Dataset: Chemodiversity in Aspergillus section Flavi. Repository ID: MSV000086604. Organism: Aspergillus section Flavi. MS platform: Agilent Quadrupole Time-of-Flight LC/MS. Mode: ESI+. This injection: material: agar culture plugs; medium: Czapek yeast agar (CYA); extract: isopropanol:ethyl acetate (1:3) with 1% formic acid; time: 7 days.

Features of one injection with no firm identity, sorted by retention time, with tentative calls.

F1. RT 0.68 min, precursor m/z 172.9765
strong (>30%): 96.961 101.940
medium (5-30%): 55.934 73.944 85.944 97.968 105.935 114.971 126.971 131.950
Reads as inorganic or metal-containing ion. (p = 0.80)

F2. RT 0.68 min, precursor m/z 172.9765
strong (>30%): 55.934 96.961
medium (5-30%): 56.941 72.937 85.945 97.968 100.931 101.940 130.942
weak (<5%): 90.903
Reads as inorganic or metal-containing ion. (p = 0.80)

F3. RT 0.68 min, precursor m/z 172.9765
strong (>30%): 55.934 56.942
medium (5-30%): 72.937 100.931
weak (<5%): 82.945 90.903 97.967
Reads as inorganic or metal-containing ion. (p = 0.80)

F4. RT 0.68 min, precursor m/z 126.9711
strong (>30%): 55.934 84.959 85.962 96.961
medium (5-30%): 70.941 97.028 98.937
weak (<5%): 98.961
Reads as inorganic or metal-containing ion. (p = 0.80)

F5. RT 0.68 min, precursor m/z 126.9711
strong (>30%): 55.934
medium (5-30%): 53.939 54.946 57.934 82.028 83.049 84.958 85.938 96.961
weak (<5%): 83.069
Tentative composition C3H5Cl2O+. A better scan would help confirm this. Much of the strong signal is not assigned to this ion.

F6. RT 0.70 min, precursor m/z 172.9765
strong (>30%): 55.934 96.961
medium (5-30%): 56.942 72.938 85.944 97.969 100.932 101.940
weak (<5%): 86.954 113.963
Reads as inorganic or metal-containing ion. (p = 0.80)

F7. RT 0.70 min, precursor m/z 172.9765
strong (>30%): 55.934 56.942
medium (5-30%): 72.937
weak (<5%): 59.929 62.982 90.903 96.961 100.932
Reads as inorganic or metal-containing ion. (p = 0.80)

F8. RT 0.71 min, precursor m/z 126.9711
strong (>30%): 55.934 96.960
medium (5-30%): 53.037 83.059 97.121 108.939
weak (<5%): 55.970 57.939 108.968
Reads as inorganic or metal-containing ion. (p = 0.80)
